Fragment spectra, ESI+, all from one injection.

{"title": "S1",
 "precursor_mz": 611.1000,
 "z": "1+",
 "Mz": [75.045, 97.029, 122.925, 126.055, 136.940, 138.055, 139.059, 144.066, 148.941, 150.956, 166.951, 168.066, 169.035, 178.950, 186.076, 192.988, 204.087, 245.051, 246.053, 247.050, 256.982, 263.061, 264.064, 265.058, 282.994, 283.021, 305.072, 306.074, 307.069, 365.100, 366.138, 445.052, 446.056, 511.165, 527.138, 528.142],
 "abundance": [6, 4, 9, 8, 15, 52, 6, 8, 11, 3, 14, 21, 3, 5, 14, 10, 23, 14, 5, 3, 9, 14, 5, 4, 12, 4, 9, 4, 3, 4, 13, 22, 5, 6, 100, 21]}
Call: Low-mass fragments fit 144.066 C6H10NO3+, 75.045 C3H7O2+. RT = 17 s

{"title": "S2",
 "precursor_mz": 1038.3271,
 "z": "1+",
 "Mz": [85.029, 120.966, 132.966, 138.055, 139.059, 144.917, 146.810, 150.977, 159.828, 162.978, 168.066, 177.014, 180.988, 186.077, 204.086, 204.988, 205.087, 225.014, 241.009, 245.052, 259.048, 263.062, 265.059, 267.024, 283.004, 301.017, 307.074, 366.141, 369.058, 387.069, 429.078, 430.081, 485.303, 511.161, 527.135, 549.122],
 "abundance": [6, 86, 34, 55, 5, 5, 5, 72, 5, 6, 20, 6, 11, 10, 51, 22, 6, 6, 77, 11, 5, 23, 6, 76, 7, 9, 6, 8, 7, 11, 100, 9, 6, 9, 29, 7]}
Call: Low-mass fragments fit 168.066 C8H10NO3+, 85.029 C4H5O2+. RT = 17 s

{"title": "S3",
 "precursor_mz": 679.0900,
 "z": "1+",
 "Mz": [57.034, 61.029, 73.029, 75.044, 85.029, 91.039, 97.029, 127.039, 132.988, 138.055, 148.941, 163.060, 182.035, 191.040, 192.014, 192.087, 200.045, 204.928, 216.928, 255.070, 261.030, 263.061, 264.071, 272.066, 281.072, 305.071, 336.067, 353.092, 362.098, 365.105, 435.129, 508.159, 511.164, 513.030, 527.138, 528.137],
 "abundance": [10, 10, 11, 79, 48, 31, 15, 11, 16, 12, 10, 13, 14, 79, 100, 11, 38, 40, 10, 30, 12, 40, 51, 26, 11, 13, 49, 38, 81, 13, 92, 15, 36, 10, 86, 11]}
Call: Low-mass fragments fit 91.039 C3H7O3+, 85.029 C4H5O2+, 75.044 C3H7O2+, 73.029 C3H5O2+, 61.029 C2H5O2+, 57.034 C3H5O+. RT = 17 s

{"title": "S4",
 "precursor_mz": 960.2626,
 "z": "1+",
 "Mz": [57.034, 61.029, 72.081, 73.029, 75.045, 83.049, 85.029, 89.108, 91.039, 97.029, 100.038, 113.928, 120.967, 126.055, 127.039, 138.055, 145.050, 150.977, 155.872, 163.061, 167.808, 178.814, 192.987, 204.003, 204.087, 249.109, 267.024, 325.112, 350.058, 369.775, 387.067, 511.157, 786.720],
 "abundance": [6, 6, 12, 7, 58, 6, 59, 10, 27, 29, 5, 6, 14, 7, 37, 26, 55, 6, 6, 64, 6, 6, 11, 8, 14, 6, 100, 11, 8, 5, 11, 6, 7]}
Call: Low-mass fragments fit 91.039 C3H7O3+, 89.108 C4H13N2+, 85.029 C4H5O2+, 75.045 C3H7O2+, 73.029 C3H5O2+, 72.081 C4H10N+, 61.029 C2H5O2+, 57.034 C3H5O+. RT = 18 s

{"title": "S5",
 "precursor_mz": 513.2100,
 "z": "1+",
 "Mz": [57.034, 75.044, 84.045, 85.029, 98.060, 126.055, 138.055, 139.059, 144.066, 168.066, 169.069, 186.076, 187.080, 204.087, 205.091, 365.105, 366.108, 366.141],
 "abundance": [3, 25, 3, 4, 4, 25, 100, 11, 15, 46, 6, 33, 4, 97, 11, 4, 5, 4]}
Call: Low-mass fragments fit 144.066 C6H10NO3+, 75.044 C3H7O2+. RT = 22 s

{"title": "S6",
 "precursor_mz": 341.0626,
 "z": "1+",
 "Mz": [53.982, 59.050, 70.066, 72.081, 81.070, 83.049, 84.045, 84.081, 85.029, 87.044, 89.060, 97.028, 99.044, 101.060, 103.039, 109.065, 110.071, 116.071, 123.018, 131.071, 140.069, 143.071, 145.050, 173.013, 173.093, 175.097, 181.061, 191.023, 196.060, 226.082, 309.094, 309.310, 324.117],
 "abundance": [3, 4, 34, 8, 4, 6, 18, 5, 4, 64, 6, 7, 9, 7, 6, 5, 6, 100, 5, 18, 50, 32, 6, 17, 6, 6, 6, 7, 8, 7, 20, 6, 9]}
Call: Low-mass fragments fit 116.071 C5H10NO2+, 110.071 C5H8N3+, 103.039 C4H7O3+, 89.060 C4H9O2+, 87.044 C4H7O2+, 84.045 C4H6NO+, 72.081 C4H10N+, 70.066 C4H8N+. Possible markers: 84.045 (glutamate or glutamine fragment), 70.066 (proline immonium). RT = 30 s

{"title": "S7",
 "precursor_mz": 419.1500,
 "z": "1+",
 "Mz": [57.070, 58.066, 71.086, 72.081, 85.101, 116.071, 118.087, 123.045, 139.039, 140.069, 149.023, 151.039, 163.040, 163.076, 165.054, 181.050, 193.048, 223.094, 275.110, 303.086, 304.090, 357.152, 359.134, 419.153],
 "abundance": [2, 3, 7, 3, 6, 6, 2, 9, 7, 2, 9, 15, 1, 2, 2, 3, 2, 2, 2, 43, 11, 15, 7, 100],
 "assignment": ["", "", "C5H11+", "", "C6H13+", "", "", "C7H7O2+", "C7H7O3+", "", "C8H5O3+", "C8H7O3+", "", "C10H11O2+", "C9H9O3+", "C9H9O4+", "", "", "C10H20NaO7+", "", "", "C15H26NaO8+ (loss of CH2O3)", "", "C16H28NaO11+ precursor"]}
Call: Ion formula probably C16H28NaO11+. RT = 93 s

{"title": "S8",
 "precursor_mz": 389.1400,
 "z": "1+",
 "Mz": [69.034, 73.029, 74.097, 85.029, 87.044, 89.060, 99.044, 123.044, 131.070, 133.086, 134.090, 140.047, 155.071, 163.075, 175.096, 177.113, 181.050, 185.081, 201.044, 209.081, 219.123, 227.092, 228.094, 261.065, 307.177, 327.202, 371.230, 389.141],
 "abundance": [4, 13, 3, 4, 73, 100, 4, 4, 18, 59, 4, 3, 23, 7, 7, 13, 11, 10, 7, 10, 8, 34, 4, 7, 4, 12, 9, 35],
 "assignment": ["C4H5O+", "C3H5O2+", "", "", "C4H7O2+", "C4H9O2+", "", "", "C6H11O3+", "C6H13O3+", "", "", "C8H11O3+", "C10H11O2+", "C8H15O4+", "C8H17O4+", "C9H9O4+", "C9H13O4+", "", "C11H13O4+", "C10H19O5+", "C11H15O5+", "", "", "", "", "", "C15H26NaO10+ precursor"]}
Call: Ion C15H26NaO10+, likely [M+Na]+ of C15H26O10; structure open. This ion alone may not settle the call. RT = 102 s

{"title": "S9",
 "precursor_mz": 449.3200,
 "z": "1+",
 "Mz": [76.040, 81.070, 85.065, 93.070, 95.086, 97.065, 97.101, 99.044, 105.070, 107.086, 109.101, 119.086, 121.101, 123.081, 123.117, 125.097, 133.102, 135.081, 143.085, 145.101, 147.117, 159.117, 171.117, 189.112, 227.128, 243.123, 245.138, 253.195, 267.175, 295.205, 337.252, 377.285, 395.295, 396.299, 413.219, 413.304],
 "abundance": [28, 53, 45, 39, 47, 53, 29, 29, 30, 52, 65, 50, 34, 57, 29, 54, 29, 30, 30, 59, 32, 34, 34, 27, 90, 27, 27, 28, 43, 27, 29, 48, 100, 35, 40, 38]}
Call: Low-mass fragments fit 171.117 C13H15+, 159.117 C12H15+, 147.117 C11H15+, 145.101 C11H13+, 143.085 C11H11+, 133.102 C10H13+, 123.117 C9H15+, 121.101 C9H13+, 119.086 C9H11+, 109.101 C8H13+, 107.086 C8H11+, 105.070 C8H9+, 97.101 C7H13+, 95.086 C7H11+, 93.070 C7H9+, 81.070 C6H9+, 76.040 C2H6NO2+. RT = 180 s

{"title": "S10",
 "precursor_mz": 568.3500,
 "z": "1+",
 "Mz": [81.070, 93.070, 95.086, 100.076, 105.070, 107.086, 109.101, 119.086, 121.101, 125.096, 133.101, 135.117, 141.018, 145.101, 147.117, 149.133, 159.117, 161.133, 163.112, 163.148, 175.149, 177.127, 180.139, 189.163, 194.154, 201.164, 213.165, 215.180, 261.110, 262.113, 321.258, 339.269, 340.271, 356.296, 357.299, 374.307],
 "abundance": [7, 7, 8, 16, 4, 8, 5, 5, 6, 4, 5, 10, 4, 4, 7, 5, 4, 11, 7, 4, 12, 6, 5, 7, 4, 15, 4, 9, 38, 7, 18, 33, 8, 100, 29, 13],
 "assignment": ["C6H9+", "C7H9+", "C7H11+", "C5H10NO+", "", "C8H11+", "C8H13+", "C9H11+", "C9H13+", "", "C10H13+", "C10H15+", "", "C11H13+", "C11H15+", "C11H17+", "C12H15+", "C12H17+", "C11H15O+", "C12H19+", "C13H19+", "C12H17O+", "C11H18NO+", "C14H21+", "C12H20NO+", "C15H21+", "C16H21+", "C16H23+", "", "", "", "C24H35O+", "", "C24H38NO+", "", "C24H40NO2+"]}
Call: Ion C30H50NO9+, likely [M+H]+ of C30H49NO9; structure open. Class: Steroids and steroid derivatives. RT = 181 s.
Candidates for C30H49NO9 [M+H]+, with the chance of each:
  20% CC(CCC(N)=O)C1CCC2C3CCC4CC(OC5OC(C(=O)O)C(O)C(O)C5O)CCC4(C)C3CC(O)C12C (in silico)
  80% not listed

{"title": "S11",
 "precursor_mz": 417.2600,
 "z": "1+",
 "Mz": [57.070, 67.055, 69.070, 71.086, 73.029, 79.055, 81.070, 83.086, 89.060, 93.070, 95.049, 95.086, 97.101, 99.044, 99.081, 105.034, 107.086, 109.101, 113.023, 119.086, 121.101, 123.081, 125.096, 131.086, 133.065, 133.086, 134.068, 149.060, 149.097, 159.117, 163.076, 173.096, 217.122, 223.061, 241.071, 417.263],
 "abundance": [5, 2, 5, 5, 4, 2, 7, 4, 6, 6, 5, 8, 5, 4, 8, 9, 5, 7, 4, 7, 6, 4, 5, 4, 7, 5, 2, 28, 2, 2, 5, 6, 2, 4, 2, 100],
 "assignment": ["C4H9+", "C5H7+", "C5H9+", "C5H11+", "C3H5O2+", "C6H7+", "C6H9+", "C6H11+", "", "C7H9+", "C6H7O+", "C7H11+", "C7H13+", "C5H7O2+", "C6H11O+", "C7H5O+", "C8H11+", "C8H13+", "C5H5O3+", "C9H11+", "C9H13+", "C8H11O+", "C8H13O+", "C10H11+", "C9H9O+", "", "", "C9H9O2+", "C10H13O+", "C12H15+", "C10H11O2+", "C12H13O+", "C14H17O2+", "", "", "C23H38NaO5+ precursor"]}
Call: Ion formula probably C23H38NaO5+. This ion alone may not settle the call. RT = 242 s

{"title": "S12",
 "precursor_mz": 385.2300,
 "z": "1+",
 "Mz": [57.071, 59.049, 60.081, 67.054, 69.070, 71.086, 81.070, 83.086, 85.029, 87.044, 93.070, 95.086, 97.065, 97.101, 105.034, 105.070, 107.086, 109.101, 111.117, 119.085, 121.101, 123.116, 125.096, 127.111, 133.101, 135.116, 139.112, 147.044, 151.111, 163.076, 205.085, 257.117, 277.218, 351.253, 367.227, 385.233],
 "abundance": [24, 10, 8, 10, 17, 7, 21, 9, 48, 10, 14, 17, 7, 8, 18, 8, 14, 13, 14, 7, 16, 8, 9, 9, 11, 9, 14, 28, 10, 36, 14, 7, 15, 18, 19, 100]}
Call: Low-mass fragments fit 139.112 C9H15O+, 135.116 C10H15+, 133.101 C10H13+, 123.116 C9H15+, 121.101 C9H13+, 119.085 C9H11+, 111.117 C8H15+, 109.101 C8H13+, 107.086 C8H11+, 105.070 C8H9+, 97.101 C7H13+, 95.086 C7H11+, 93.070 C7H9+, 87.044 C4H7O2+, 85.029 C4H5O2+, 83.086 C6H11+, 81.070 C6H9+, 71.086 C5H11+, 69.070 C5H9+, 67.054 C5H7+, 60.081 C3H10N+, 59.049 C3H7O+, 57.071 C4H9+. Possible markers: 85.029 (the acylcarnitine marker). RT = 243 s

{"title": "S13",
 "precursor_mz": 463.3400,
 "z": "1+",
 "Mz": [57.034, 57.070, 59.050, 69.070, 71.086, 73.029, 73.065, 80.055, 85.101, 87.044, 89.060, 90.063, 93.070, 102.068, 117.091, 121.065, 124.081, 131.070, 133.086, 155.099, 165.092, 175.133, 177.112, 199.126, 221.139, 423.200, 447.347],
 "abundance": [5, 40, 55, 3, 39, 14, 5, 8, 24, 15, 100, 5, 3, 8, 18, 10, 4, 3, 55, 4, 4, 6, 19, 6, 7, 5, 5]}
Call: Low-mass fragments fit 89.060 C4H9O2+, 87.044 C4H7O2+, 85.101 C6H13+, 73.029 C3H5O2+, 71.086 C5H11+, 59.050 C3H7O+, 57.070 C4H9+. Possible markers: 89.060 (polyethylene glycol unit). RT = 262 s

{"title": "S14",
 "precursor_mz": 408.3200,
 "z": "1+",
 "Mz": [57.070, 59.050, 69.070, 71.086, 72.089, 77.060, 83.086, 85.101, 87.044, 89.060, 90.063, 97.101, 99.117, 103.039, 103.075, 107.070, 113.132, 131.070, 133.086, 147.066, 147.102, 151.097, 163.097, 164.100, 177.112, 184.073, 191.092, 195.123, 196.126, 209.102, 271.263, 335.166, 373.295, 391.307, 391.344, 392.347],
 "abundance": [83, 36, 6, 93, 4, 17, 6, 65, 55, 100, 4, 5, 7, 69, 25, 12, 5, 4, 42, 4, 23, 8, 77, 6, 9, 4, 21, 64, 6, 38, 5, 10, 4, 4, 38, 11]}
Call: Low-mass fragments fit 107.070 C4H11O3+, 103.039 C4H7O3+, 99.117 C7H15+, 97.101 C7H13+, 89.060 C4H9O2+, 87.044 C4H7O2+, 85.101 C6H13+, 83.086 C6H11+, 77.060 C3H9O2+, 71.086 C5H11+, 69.070 C5H9+, 59.050 C3H7O+, 57.070 C4H9+. Possible markers: 89.060 (polyethylene glycol unit). RT = 289 s

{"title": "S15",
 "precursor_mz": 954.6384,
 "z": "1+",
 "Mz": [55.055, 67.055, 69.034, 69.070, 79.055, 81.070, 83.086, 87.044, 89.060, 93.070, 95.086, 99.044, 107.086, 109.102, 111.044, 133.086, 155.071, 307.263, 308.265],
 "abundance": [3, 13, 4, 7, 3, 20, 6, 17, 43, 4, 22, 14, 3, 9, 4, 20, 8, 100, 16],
 "assignment": ["", "C5H7+", "", "C5H9+", "", "C6H9+", "C6H11+", "C4H7O2+", "C4H9O2+", "", "C7H11+", "C5H7O2+", "", "C8H13+", "C6H7O2+", "C6H13O3+", "C8H11O3+", "C20H35O2+", ""]}
Call: Ion formula probably C48H92NO17+. RT = 295 s

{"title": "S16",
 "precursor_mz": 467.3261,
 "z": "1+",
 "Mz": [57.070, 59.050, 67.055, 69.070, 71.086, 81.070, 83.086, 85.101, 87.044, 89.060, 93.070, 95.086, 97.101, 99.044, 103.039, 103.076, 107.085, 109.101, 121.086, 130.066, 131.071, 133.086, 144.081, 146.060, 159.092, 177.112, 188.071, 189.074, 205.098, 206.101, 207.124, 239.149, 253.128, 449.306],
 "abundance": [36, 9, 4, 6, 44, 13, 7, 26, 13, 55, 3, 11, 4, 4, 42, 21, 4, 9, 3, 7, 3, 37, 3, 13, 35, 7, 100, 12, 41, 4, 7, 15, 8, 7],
 "assignment": ["C4H9+", "C3H7O+", "C5H7+", "C5H9+", "C5H11+", "C6H9+", "C6H11+", "C6H13+", "C4H7O2+", "", "", "C7H11+", "C7H13+", "", "C4H7O3+", "C5H11O2+", "C8H11+", "C8H13+", "", "C9H8N+", "", "", "", "C9H8NO+", "C10H11N2+", "", "C11H10NO2+", "", "C11H13N2O2+", "", "", "", "", ""]}
Call: Tentatively the lipid FA 18:2 amide of tryptophan (C29H42N2O3, [M+H]+). RT = 295 s

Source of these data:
Organism: Homo sapiens
Instrument: Q Exactive
Study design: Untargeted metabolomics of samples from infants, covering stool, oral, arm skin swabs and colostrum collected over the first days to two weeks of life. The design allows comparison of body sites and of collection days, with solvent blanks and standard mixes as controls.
This injection: method: C18 reverse phase, positive ESI, Q Exactive; extract: ethanol-water (9:1); time: day 7; material: feces
